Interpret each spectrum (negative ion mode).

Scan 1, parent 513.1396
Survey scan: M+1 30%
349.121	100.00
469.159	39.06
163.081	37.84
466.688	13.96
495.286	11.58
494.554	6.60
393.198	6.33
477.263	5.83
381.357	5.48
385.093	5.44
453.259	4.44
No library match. Formula candidates: C18H31N2O11P2- (score 0.09, explains 50%). Observed at 63.0 min. Collision energy 35.

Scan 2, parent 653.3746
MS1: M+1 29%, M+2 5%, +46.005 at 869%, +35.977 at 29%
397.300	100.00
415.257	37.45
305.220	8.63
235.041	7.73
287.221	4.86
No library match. Formula candidates: C25H58N4O13P- (score 0.35, explains 91%). Observed at 80.8 min. Collision energy 35.

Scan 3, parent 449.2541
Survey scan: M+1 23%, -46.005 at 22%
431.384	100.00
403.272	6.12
Tentative composition C25H37O7-. Some main peaks are unassigned, so the spectrum may be mixed. Observed at 82.3 min. Collision energy 35.

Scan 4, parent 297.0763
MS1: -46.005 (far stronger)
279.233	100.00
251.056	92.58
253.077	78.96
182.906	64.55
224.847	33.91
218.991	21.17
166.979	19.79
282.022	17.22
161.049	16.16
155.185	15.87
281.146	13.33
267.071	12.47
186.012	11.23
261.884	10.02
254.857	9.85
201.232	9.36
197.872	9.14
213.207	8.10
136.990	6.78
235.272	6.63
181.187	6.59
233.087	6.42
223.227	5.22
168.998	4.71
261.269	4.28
Tentative composition C17H13O5-. This ion alone may not settle the call. Some main peaks are unassigned, so the spectrum may be mixed. Observed at 73.2 min. Collision energy 35.

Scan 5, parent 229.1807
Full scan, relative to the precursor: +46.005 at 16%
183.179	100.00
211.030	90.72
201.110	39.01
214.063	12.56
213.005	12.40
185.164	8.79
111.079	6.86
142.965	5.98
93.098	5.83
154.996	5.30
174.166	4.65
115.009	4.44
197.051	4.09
Tentative composition C13H25O3-. Some main peaks are unassigned, so the spectrum may be mixed. Observed at 83.4 min. Collision energy 35.

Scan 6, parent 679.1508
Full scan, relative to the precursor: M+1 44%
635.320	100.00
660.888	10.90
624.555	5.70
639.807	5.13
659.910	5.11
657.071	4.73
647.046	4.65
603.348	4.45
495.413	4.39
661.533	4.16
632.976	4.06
Tentative composition C30H31O18-. Some main peaks are unassigned, so the spectrum may be mixed. Observed at 69.2 min. Collision energy 35.

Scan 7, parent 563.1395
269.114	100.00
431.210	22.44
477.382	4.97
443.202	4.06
Tentative composition C26H27O14-. This scan alone may not settle the call. Some main peaks are unassigned, so the spectrum may be mixed. The spectrum may be mixed. Observed at 80.1 min. Collision energy 35.

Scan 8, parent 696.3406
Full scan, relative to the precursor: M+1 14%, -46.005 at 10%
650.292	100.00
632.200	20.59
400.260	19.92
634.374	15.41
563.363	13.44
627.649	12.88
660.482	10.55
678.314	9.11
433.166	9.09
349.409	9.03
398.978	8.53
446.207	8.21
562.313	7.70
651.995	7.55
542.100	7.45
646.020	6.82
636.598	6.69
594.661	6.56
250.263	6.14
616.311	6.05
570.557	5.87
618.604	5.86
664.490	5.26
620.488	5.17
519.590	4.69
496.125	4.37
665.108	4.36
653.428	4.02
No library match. Formula candidates: C42H48F2N3O2S- (score 0.14, explains 48%). Observed at 65.1 min. Collision energy 35.

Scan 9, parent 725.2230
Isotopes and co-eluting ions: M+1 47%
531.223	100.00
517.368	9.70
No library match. Formula candidates: C40H37O13- (score 0.79, explains 49%). If right, neutral C40H38O13, [M-H]-. Observed at 79.8 min. Collision energy 35.

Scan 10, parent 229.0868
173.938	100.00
The ion is C14H13O3-. This scan alone may not settle the call. Some main peaks are unassigned, so the spectrum may be mixed. Observed at 75.4 min. Collision energy 35.

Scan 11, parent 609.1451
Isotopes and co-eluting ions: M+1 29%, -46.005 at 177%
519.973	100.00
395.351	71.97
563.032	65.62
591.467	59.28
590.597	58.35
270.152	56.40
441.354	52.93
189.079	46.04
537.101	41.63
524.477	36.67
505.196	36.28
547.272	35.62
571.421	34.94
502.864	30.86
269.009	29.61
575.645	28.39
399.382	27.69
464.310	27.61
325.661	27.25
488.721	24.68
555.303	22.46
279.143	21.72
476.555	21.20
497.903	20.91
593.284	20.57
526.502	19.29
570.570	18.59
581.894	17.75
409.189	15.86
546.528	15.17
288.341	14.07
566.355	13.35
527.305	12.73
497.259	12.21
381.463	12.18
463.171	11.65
The ion is C27H29O16-. Some main peaks are unassigned, so the spectrum may be mixed. Observed at 74.2 min. Collision energy 35.

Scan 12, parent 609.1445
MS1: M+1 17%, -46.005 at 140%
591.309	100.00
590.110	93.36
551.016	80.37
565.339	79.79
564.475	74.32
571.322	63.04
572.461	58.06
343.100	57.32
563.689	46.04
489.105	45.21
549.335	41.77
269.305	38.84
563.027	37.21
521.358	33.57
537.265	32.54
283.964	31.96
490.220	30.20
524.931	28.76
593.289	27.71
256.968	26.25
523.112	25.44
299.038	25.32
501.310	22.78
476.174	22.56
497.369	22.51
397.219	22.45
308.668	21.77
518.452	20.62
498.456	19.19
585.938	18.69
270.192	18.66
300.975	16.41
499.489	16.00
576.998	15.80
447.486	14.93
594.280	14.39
Tentative composition C27H29O16-. This scan alone may not settle the call. Some main peaks are unassigned, so the spectrum may be mixed. Observed at 66.0 min. Collision energy 35.

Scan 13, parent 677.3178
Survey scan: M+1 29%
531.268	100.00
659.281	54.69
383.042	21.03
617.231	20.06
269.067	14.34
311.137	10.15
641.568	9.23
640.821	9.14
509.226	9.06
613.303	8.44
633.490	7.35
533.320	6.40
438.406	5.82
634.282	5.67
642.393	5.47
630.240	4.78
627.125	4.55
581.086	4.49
Tentative composition C35H49O13-. Some main peaks are unassigned, so the spectrum may be mixed. Observed at 82.2 min. Collision energy 35.

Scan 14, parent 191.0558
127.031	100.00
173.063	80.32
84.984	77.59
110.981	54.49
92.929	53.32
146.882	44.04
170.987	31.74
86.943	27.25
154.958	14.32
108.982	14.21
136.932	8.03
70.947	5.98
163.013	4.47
Tentative composition C7H11O6-. Some main peaks are unassigned, so the spectrum may be mixed. Observed at 65.8 min. Collision energy 35.

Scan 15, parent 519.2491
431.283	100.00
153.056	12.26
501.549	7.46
Tentative composition C22H45ClO9P-. This ion alone may not settle the call. Some main peaks are unassigned, so the spectrum may be mixed. The spectrum may be mixed. Observed at 77.5 min. Collision energy 35.

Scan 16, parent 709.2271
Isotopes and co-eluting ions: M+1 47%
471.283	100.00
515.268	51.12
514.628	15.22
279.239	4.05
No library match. Formula candidates: C27H43N4O14P2- (score 0.09, explains 72%). Observed at 81.7 min. Collision energy 35.

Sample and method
Listed for the study as a whole: Petroselinum crispum, blank sample
Mass spectrometer: LTQ-FT (Thermo Fisher Scientific)
Sample: organism: Petroselinum crispum; tissue: shoot; cultivar: Paramount
Study: LC-MS analysis of parsley
